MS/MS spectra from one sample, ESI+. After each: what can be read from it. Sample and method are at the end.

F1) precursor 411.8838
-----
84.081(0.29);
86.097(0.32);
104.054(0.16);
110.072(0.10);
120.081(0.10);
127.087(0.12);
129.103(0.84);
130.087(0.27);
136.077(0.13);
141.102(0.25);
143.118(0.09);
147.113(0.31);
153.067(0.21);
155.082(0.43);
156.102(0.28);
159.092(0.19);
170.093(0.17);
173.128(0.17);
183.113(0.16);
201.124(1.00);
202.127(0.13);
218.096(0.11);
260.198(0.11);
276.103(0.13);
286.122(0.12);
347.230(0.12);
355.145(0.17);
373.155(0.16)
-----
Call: Small ions: 143.118 C7H15N2O+, 130.087 C6H12NO2+, 86.097 C5H12N+, 84.081 C5H10N+. Often a marker: 86.097 (leucine or isoleucine immonium), 84.081 (lysine or pipecolate immonium); isomers are possible. No confident formula. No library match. Observed at 3.1 min.

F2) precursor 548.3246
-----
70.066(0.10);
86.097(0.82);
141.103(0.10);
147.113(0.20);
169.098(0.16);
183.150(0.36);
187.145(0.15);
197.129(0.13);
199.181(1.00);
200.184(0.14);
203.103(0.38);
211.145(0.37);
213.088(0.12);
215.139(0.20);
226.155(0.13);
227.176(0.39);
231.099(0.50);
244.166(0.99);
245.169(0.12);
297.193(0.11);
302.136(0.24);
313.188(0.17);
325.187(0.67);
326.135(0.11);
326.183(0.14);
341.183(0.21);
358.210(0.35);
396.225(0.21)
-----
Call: Best ion formula, uncertain: C27H50NO8S+. This spectrum alone may not be enough to confirm it. Some main peaks are unassigned, so the spectrum may be mixed. Observed at 3.2 min.

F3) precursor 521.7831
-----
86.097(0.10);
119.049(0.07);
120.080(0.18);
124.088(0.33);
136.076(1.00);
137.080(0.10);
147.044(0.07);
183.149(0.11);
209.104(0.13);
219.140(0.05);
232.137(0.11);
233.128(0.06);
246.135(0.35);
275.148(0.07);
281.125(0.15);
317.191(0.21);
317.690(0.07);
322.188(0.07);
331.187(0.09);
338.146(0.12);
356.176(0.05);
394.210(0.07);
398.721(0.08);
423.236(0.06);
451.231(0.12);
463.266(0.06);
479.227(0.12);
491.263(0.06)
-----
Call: Small ions: 86.097 C5H12N+. No confident formula. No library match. Observed at 3.2 min.

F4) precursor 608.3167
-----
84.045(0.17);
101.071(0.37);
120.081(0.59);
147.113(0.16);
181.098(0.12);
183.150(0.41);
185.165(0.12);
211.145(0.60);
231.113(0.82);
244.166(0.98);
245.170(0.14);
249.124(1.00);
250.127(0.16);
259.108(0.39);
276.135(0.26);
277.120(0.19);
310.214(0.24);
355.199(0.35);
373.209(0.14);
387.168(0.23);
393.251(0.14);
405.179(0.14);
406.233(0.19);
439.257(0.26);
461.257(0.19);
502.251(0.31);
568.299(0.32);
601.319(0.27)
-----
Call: Small ions: 101.071 C4H9N2O+, 84.045 C4H6NO+. Often a marker: 84.045 (glutamate or glutamine fragment); isomers are possible. No confident formula. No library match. Observed at 3.2 min.

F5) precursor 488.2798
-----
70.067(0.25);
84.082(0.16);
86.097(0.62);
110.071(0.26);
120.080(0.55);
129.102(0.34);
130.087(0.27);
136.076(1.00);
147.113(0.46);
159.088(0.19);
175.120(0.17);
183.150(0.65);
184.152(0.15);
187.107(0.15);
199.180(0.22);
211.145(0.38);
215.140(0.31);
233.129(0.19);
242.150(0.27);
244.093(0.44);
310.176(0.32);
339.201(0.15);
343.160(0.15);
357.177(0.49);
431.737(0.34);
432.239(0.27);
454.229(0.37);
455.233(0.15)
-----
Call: Small ions: 130.087 C6H12NO2+, 110.071 C5H8N3+, 86.097 C5H12N+. Often a marker: 110.071 (histidine immonium), 86.097 (leucine or isoleucine immonium); isomers are possible. No confident formula. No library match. Observed at 3.3 min.

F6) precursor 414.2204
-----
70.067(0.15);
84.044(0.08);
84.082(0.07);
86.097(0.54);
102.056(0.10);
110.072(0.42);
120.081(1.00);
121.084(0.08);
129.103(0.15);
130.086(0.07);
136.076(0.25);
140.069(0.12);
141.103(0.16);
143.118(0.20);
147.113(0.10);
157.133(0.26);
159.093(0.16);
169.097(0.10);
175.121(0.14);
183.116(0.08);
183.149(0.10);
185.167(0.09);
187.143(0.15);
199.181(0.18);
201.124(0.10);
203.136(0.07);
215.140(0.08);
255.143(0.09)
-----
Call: Best ion formula, uncertain: C17H33N3NaO7+. Another ion of the same compound would help confirm this. Observed at 3.3 min.
Peak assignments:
  255.143 C10H23O7+
  199.181 C11H23N2O+
  183.149 C10H19N2O+
  183.116 C14H15+
  169.097 C8H13N2O2+
  157.133 C8H17N2O+
  143.118 C7H15N2O+
  141.103 C7H13N2O+
  130.086 C6H12NO2+
  110.072 C5H8N3+
  86.097 C5H12N+
  84.044 C4H6NO+

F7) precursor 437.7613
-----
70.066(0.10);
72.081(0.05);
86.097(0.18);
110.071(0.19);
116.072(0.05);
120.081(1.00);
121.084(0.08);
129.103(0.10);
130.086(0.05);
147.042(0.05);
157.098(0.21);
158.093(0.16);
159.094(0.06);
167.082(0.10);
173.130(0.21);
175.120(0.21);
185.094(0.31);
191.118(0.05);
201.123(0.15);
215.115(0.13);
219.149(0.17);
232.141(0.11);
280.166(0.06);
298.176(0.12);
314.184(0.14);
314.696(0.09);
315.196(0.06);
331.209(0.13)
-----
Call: Small ions: 70.066 C4H8N+. No confident formula. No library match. Observed at 3.4 min.

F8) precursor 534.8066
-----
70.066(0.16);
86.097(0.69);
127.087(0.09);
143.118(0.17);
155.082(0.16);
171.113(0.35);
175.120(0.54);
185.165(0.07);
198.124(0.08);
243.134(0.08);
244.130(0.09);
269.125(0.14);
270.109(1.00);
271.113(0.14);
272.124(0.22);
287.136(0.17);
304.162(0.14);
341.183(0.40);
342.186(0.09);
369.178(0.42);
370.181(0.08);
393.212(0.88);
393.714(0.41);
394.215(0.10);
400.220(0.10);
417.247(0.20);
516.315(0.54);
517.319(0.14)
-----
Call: Small ions: 143.118 C7H15N2O+, 127.087 C6H11N2O+, 86.097 C5H12N+, 70.066 C4H8N+. Often a marker: 86.097 (leucine or isoleucine immonium), 70.066 (proline immonium); isomers are possible. No confident formula. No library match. Observed at 3.5 min.

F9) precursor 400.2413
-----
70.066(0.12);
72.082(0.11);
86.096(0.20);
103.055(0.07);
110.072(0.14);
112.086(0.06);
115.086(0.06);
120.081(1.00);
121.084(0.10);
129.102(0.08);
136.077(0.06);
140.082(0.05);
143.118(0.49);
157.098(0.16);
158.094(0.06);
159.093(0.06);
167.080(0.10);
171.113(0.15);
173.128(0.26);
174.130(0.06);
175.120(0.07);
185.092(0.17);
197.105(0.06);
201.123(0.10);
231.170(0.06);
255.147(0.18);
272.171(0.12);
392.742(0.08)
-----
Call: Small ions: 115.086 C5H11N2O+, 103.055 C8H7+, 86.096 C5H12N+, 70.066 C4H8N+. Often a marker: 86.096 (leucine or isoleucine immonium); isomers are possible. No confident formula. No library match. Observed at 3.5 min.

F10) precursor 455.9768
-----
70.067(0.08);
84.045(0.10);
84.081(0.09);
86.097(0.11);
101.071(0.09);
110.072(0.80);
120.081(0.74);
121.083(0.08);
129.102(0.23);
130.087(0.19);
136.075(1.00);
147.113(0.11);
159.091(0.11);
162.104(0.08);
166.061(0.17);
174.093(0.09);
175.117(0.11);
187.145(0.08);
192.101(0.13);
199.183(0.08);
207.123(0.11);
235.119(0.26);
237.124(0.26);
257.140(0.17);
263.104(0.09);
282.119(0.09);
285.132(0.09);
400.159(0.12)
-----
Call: Small ions: 159.091 C10H11N2+, 101.071 C4H9N2O+, 86.097 C5H12N+, 84.081 C5H10N+, 84.045 C4H6NO+. No confident formula. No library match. Observed at 3.6 min.

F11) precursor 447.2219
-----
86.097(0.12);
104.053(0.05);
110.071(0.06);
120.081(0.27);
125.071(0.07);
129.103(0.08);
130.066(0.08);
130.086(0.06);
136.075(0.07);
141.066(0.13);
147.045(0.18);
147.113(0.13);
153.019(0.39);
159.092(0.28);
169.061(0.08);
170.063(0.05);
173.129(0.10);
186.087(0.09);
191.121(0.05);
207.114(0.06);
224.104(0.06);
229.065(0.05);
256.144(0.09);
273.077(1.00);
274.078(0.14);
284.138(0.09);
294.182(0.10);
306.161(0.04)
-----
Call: Small ions: 130.066 C9H8N+, 125.071 C6H9N2O+, 86.097 C5H12N+. No confident formula. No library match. Observed at 3.6 min.

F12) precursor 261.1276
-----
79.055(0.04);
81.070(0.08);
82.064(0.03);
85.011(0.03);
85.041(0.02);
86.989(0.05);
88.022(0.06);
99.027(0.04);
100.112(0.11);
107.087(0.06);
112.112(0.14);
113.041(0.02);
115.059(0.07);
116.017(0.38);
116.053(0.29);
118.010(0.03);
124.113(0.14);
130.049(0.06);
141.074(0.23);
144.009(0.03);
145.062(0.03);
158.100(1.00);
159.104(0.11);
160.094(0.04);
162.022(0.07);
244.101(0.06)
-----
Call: Likely 2-[(2-pentyl-1,3-thiazolidine-4-carbonyl)amino]acetic acid, CCCCCC1NC(C(=O)NCC(=O)O)CS1 or a close isomer (C11H20N2O3S, [M+H]+). Observed at 3.6 min.
Structure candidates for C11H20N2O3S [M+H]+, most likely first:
  77% 2-[(2-pentyl-1,3-thiazolidine-4-carbonyl)amino]acetic acid, CCCCCC1NC(C(=O)NCC(=O)O)CS1
  23% other
Peak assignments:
  244.101 C11H18NO3S+ (NH3 lost)
  162.022 C5H8NO3S+ (C6H13N lost)
  158.100 C8H16NS+
  141.074 C8H13S+
  130.049 C5H8NO3+
  124.113 C8H14N+
  116.053 C5H10NS+
  116.017 C4H6NOS+
  112.112 C7H14N+
  100.112 C6H14N+
  99.027 C5H7S+
  88.022 C3H6NS+
  86.989 C3H3OS+
  81.070 C6H9+
  79.055 C6H7+

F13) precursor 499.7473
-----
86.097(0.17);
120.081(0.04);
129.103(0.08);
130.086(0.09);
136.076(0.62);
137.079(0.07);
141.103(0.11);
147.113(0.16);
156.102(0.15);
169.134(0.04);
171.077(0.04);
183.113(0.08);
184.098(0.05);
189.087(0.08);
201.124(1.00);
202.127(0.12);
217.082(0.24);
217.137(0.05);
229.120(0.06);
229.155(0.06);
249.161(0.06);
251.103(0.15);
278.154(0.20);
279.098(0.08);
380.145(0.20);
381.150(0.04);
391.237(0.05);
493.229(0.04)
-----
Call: Small ions: 141.103 C7H13N2O+, 86.097 C5H12N+. Often a marker: 86.097 (leucine or isoleucine immonium); isomers are possible. No confident formula. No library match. Observed at 3.6 min.

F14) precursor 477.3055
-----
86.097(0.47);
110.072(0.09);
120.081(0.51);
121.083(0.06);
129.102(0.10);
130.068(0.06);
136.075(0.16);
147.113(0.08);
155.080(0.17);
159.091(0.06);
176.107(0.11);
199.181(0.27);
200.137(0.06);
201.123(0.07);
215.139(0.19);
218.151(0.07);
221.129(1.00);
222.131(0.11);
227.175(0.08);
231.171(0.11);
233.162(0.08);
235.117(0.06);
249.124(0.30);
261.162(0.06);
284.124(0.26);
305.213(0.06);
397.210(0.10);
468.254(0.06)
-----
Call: Small ions: 86.097 C5H12N+. Often a marker: 86.097 (leucine or isoleucine immonium); isomers are possible. No confident formula. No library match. Observed at 3.6 min.

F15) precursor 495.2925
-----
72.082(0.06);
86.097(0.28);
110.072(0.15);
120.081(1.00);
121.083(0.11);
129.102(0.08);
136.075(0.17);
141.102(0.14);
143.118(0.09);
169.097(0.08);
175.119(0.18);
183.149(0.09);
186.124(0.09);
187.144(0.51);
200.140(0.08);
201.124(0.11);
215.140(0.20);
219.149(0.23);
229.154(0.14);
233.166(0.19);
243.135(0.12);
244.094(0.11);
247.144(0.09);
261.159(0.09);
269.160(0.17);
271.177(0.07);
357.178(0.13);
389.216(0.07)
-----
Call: Small ions: 143.118 C7H15N2O+, 86.097 C5H12N+, 72.082 C4H10N+. Often a marker: 86.097 (leucine or isoleucine immonium); isomers are possible. No confident formula. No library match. Observed at 3.7 min.

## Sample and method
Organism: Mus musculus
Acquired on: impact
Method: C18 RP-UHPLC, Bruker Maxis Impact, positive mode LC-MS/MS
